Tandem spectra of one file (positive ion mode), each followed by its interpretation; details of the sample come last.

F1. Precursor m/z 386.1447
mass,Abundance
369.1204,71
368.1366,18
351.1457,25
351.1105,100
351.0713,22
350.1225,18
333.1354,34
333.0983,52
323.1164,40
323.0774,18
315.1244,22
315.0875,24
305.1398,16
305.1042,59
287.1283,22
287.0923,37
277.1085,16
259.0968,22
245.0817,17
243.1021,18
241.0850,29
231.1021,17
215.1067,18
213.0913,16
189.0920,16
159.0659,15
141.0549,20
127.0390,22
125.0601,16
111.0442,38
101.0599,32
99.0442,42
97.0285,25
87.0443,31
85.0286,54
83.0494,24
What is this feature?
Ion C17H24NO9+, likely [M+NH4]+ of C17H20O9; structure open. Confidence 0.96. tR 2.0 min.
Annotated peaks: 350.1225 C17H20NO7+ loss of 2 H2O; 333.0983 C17H17O7+ loss of 2 H2O + NH3; 323.0774 C15H15O8+ loss of C2H9NO; 315.0875 C17H15O6+ loss of H9NO3; 287.0923 C16H15O5+ loss of CH9NO4; 259.0968 C15H15O4+; 245.0817 C14H13O4+; 243.1021 C15H15O3+; 231.1021 C14H15O3+; 215.1067 C14H15O2+; 213.0913 C14H13O2+; 189.0920 C12H13O2+; 159.0659 C7H11O4+; 141.0549 C7H9O3+; 127.0390 C6H7O3+; 125.0601 C7H9O2+; 111.0442 C6H7O2+; 101.0599 C5H9O2+; 99.0442 C5H7O2+; 97.0285 C5H5O2+; 87.0443 C4H7O2+; 85.0286 C4H5O2+; 83.0494 C5H7O+

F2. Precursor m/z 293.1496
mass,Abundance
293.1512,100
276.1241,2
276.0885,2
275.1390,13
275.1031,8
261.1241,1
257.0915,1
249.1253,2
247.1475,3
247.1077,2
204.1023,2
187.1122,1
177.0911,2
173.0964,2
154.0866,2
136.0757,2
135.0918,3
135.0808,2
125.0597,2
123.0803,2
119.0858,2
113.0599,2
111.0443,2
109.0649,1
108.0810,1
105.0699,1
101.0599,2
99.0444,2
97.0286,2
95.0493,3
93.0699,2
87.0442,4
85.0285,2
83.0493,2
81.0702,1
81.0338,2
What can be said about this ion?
Ion C15H21N2O4+, likely [M+H]+ of C15H20N2O4; structure open. Confidence 0.79. tR 2.0 min.
Annotated peaks: 293.1512 C15H21N2O4+ (precursor); 276.1241 C15H18NO4+ loss of NH3; 275.1390 C15H19N2O3+ loss of H2O; 261.1241 C14H17N2O3+ loss of CH4O; 247.1077 C13H15N2O3+ loss of C2H6O; 204.1023 C12H14NO2+ loss of C3H7NO2; 187.1122 C13H15O+; 177.0911 C11H13O2+; 173.0964 C12H13O+; 154.0866 C8H12NO2+; 136.0757 C8H10NO+; 135.0918 C8H11N2+; 135.0808 C9H11O+; 125.0597 C7H9O2+; 123.0803 C8H11O+; 119.0858 C9H11+; 113.0599 C6H9O2+; 111.0443 C6H7O2+; 109.0649 C7H9O+; 108.0810 C7H10N+; 105.0699 C8H9+; 101.0599 C5H9O2+; 99.0444 C5H7O2+; 97.0286 C5H5O2+; 95.0493 C6H7O+; 93.0699 C7H9+; 87.0442 C4H7O2+; 85.0285 C4H5O2+; 83.0493 C5H7O+; 81.0702 C6H9+; 81.0338 C5H5O+

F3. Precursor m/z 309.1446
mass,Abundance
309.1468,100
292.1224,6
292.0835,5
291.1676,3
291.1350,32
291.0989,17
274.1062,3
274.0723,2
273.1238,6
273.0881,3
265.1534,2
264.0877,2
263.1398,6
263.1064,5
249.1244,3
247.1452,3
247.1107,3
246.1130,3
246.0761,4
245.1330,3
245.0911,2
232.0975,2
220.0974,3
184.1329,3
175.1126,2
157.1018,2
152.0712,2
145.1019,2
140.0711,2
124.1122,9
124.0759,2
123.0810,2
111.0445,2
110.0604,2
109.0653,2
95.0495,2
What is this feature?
Neutral losses: H2O to 291.1350, 2 H2O to 273.1238, CH2O2 to 263.1398, C2H4O2 to 249.1244. Fragments with one fitting formula: 157.1018 C12H13+, 152.0712 C8H10NO2+, 145.1019 C11H13+, 140.0711 C7H10NO2+, 124.1122 C8H14N+, 124.0759 C7H10NO+, 123.0810 C8H11O+, 111.0445 C6H7O2+, 110.0604 C6H8NO+, 109.0653 C7H9O+, 95.0495 C6H7O+. No confident formula. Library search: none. tR 2.1 min.

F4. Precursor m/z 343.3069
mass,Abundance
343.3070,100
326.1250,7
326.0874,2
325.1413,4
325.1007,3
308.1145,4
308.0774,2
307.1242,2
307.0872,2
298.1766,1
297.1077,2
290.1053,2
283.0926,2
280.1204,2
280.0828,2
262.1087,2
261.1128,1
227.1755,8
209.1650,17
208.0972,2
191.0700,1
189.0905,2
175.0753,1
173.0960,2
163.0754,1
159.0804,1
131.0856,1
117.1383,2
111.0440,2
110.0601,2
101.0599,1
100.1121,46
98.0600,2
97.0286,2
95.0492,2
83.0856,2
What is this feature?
[M+H]+ of C18H38N4O2; a weak lead is N,N'-bis(6-aminohexyl)hexanediamide, NCCCCCCNC(=O)CCCCC(=O)NCCCCCCN or something close to it. Confidence 0.51. tR 2.1 min.
Annotated peaks: 343.3070 C18H39N4O2+ (precursor); 227.1755 C12H23N2O2+; 117.1383 C6H17N2+; 100.1121 C6H14N+; 98.0600 C5H8NO+; 83.0856 C6H11+
Structure candidates for C18H38N4O2 [M+H]+, most likely first: N,N'-bis(6-aminohexyl)hexanediamide, NCCCCCCNC(=O)CCCCC(=O)NCCCCCCN: 35%; something else: 65%

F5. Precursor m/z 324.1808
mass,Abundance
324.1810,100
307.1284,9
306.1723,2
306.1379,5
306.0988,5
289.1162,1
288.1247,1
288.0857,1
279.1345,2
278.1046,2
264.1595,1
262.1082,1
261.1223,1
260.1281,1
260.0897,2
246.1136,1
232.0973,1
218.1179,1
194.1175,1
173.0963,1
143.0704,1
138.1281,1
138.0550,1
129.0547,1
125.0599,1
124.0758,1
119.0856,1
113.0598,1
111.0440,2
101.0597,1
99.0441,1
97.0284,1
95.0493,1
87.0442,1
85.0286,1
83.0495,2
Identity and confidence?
Ion formula probably C17H26NO5+. This scan alone may not settle the call. Confidence 0.76. tR 2.1 min.
Annotated peaks: 324.1810 C17H26NO5+ (precursor); 264.1595 C15H22NO3+ loss of C2H4O2; 262.1082 C14H16NO4+ loss of C3H10O; 260.1281 C15H18NO3+ loss of C2H8O2; 246.1136 C14H16NO3+ loss of C3H10O2; 218.1179 C13H16NO2+; 194.1175 C11H16NO2+; 173.0963 C12H13O+; 143.0704 C7H11O3+; 138.1281 C9H16N+; 138.0550 C7H8NO2+; 129.0547 C6H9O3+; 125.0599 C7H9O2+; 124.0758 C7H10NO+; 119.0856 C9H11+; 113.0598 C6H9O2+; 111.0440 C6H7O2+; 101.0597 C5H9O2+; 99.0441 C5H7O2+; 97.0284 C5H5O2+; 95.0493 C6H7O+; 87.0442 C4H7O2+; 85.0286 C4H5O2+; 83.0495 C5H7O+

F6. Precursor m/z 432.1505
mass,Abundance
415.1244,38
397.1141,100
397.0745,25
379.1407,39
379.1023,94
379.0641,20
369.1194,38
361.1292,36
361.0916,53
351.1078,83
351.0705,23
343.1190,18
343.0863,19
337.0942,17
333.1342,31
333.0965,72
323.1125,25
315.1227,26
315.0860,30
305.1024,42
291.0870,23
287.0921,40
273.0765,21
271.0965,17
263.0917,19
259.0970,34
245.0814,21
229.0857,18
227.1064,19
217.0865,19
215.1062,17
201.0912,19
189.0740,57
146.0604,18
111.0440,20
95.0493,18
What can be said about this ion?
Ion C18H26NO11+, likely [M+NH4]+ of C18H22O11; structure open. Confidence 0.89. tR 2.1 min.
Annotated peaks: 415.1244 C18H23O11+ loss of NH3; 397.1141 C18H21O10+ loss of H2O + NH3; 379.1023 C18H19O9+ loss of 2 H2O + NH3; 369.1194 C17H21O9+ loss of CH5NO2; 361.0916 C18H17O8+ loss of H9NO3; 351.1078 C17H19O8+ loss of CH7NO3; 351.0705 C16H15O9+ loss of C2H11NO2; 333.0965 C17H17O7+ loss of CH9NO4; 323.1125 C16H19O7+; 315.0860 C17H15O6+; 305.1024 C16H17O6+; 291.0870 C15H15O6+; 287.0921 C16H15O5+; 273.0765 C15H13O5+; 271.0965 C16H15O4+; 263.0917 C14H15O5+; 259.0970 C15H15O4+; 229.0857 C14H13O3+; 227.1064 C15H15O2+; 217.0865 C13H13O3+; 215.1062 C14H15O2+; 201.0912 C13H13O2+; 111.0440 C6H7O2+; 95.0493 C6H7O+

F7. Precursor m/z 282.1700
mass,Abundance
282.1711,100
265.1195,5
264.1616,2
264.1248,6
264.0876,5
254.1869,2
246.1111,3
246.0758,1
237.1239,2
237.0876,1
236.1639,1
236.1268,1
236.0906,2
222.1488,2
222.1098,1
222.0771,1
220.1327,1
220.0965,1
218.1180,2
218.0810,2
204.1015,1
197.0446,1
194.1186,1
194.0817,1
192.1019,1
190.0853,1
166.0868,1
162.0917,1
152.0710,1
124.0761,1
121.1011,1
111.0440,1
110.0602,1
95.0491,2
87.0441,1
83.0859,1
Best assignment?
Ion C15H24NO4+, likely [M+H]+ of C15H23NO4; structure open. tR 2.3 min.

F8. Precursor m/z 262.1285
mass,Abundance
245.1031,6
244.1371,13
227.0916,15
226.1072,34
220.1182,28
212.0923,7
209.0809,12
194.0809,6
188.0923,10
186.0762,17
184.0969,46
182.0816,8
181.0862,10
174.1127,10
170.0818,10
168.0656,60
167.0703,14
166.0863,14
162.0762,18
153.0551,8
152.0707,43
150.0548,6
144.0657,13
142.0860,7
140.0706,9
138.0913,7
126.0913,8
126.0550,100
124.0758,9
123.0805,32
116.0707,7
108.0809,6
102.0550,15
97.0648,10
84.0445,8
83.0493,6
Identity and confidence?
Ion C11H20NO6+, likely [M+H]+ of C11H19NO6; structure open. Confidence 0.86. tR 2.3 min.
Annotated peaks: 245.1031 C11H17O6+ loss of NH3; 227.0916 C11H15O5+ loss of H2O + NH3; 226.1072 C11H16NO4+ loss of 2 H2O; 220.1182 C9H18NO5+ loss of C2H2O; 212.0923 C10H14NO4+ loss of CH6O2; 209.0809 C11H13O4+ loss of 2 H2O + NH3; 194.0809 C10H12NO3+ loss of CH8O3; 188.0923 C8H14NO4+ loss of C3H6O2; 186.0762 C8H12NO4+ loss of C3H8O2; 184.0969 C9H14NO3+ loss of C2H6O3; 182.0816 C9H12NO3+ loss of C2H8O3; 181.0862 C10H13O3+ loss of CH7NO3; 174.1127 C8H16NO3+ loss of C3H4O3; 170.0818 C8H12NO3+ loss of C3H8O3; 168.0656 C8H10NO3+ loss of C3H10O3; 167.0703 C9H11O3+ loss of C2H9NO3; 166.0863 C9H12NO2+ loss of C2H8O4; 162.0762 C6H12NO4+; 153.0551 C8H9O3+; 152.0707 C8H10NO2+; 150.0548 C8H8NO2+; 144.0657 C6H10NO3+; 142.0860 C7H12NO2+; 140.0706 C7H10NO2+; 138.0913 C8H12NO+; 126.0913 C7H12NO+; 126.0550 C6H8NO2+; 124.0758 C7H10NO+; 123.0805 C8H11O+; 116.0707 C5H10NO2+; 108.0809 C7H10N+; 102.0550 C4H8NO2+; 97.0648 C6H9O+; 84.0445 C4H6NO+; 83.0493 C5H7O+

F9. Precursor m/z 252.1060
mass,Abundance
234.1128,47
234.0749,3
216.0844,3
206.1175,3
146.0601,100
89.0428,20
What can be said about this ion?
Ion formula probably C12H15N2O4+. The selected precursor is its M+1 isotope peak. Confidence 0.57. tR 2.3 min.

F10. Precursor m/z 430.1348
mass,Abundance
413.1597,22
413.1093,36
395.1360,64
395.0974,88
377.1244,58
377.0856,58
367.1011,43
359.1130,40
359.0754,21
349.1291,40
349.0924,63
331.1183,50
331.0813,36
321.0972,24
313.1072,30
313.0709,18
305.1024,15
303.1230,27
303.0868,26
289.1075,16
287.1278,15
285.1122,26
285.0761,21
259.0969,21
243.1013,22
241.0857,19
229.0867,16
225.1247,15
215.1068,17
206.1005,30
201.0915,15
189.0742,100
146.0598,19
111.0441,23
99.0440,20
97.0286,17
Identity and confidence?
Ion C18H24NO11+, likely [M+NH4]+ of C18H20O11; structure open. Confidence 0.93. tR 2.4 min.
Annotated peaks: 413.1093 C18H21O11+ loss of NH3; 395.0974 C18H19O10+ loss of H2O + NH3; 377.0856 C18H17O9+ loss of 2 H2O + NH3; 359.0754 C18H15O8+ loss of H9NO3; 349.0924 C17H17O8+ loss of CH7NO3; 331.0813 C17H15O7+ loss of CH9NO4; 321.0972 C16H17O7+; 313.0709 C17H13O6+; 305.1024 C16H17O6+; 303.1230 C17H19O5+; 303.0868 C16H15O6+; 289.1075 C16H17O5+; 287.1278 C17H19O4+; 285.1122 C17H17O4+; 285.0761 C16H13O5+; 259.0969 C15H15O4+; 243.1013 C15H15O3+; 241.0857 C15H13O3+; 229.0867 C14H13O3+; 215.1068 C14H15O2+; 201.0915 C13H13O2+; 111.0441 C6H7O2+; 99.0440 C5H7O2+; 97.0286 C5H5O2+

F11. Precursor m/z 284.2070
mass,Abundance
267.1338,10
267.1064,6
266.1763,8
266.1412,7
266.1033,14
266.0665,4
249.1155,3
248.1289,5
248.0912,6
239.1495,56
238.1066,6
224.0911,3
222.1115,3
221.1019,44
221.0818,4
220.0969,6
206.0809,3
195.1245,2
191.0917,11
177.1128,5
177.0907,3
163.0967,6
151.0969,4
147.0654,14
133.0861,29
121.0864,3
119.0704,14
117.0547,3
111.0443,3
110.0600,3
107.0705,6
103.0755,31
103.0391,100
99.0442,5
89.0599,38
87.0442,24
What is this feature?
Ion C12H30NO6+, likely [M+NH4]+ of C12H26O6; structure open. Confidence 0.90. tR 2.4 min.
Annotated peaks: 239.1495 C10H23O6+ loss of C2H7N; 147.0654 C6H11O4+; 133.0861 C6H13O3+; 119.0704 C5H11O3+; 107.0705 C4H11O3+; 103.0755 C5H11O2+; 103.0391 C4H7O3+; 99.0442 C5H7O2+; 89.0599 C4H9O2+; 87.0442 C4H7O2+

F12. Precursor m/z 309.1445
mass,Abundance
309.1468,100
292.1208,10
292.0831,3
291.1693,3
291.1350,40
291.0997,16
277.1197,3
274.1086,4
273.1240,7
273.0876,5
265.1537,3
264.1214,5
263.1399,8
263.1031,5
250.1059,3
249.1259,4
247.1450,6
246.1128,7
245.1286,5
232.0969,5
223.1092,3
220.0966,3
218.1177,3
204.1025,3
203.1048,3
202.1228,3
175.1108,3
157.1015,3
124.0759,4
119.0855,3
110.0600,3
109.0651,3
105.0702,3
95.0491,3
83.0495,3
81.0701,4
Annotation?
Neutral losses: H2O to 291.1350, 2 H2O to 273.1240, CH2O2 to 263.1399, CH2O2 + H2O to 245.1286. Fragments with one fitting formula: 157.1015 C12H13+, 124.0759 C7H10NO+, 119.0855 C9H11+, 110.0600 C6H8NO+, 109.0651 C7H9O+, 105.0702 C8H9+, 95.0491 C6H7O+, 83.0495 C5H7O+, 81.0701 C6H9+. No confident formula. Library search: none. tR 2.4 min.

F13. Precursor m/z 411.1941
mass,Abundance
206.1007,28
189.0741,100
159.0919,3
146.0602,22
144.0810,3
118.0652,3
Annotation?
No confident formula. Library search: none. tR 2.5 min.

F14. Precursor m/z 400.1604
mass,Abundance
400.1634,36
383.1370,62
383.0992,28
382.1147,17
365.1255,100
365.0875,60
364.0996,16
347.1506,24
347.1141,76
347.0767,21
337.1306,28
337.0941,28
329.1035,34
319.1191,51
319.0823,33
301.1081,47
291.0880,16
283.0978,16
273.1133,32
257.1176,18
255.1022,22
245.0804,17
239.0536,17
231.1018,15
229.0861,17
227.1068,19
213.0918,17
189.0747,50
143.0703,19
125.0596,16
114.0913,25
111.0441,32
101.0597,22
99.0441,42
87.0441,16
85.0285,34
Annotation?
The ion is C18H26NO9+. Confidence 1.00. tR 2.6 min.
Annotated peaks: 400.1634 C18H26NO9+ (precursor); 347.1141 C18H19O7+ loss of 2 H2O + NH3; 329.1035 C18H17O6+ loss of H9NO3; 319.1191 C17H19O6+ loss of CH7NO3; 319.0823 C16H15O7+ loss of C2H11NO2; 301.1081 C17H17O5+ loss of CH9NO4; 283.0978 C17H15O4+; 273.1133 C16H17O4+; 257.1176 C16H17O3+; 255.1022 C16H15O3+; 231.1018 C14H15O3+; 227.1068 C15H15O2+; 213.0918 C14H13O2+; 143.0703 C7H11O3+; 125.0596 C7H9O2+; 111.0441 C6H7O2+; 101.0597 C5H9O2+; 99.0441 C5H7O2+; 87.0441 C4H7O2+; 85.0285 C4H5O2+

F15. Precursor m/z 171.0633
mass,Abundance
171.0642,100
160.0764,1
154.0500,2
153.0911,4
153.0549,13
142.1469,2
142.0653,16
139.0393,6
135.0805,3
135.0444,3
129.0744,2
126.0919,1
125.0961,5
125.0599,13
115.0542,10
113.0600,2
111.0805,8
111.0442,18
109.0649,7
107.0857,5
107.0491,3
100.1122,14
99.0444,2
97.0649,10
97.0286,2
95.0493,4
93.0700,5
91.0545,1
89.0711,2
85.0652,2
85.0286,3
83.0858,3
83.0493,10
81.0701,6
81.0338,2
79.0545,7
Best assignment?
Ion formula probably C6H12NaO4+. This scan alone may not settle the call. tR 2.6 min.

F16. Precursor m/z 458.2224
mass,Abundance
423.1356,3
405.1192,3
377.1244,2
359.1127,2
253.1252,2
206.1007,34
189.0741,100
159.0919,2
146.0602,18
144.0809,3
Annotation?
No confident formula. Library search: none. tR 2.6 min.

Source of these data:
Source given for the study: environmental samples
Mass spectrometer: Q Exactive
Study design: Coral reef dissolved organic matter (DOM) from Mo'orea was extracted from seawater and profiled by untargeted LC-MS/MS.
Material: seawater DOM (PPL extract)
Setting: coral reef, Mo'orea
Method: Q Exactive LC-MS/MS, PPL extract
Title: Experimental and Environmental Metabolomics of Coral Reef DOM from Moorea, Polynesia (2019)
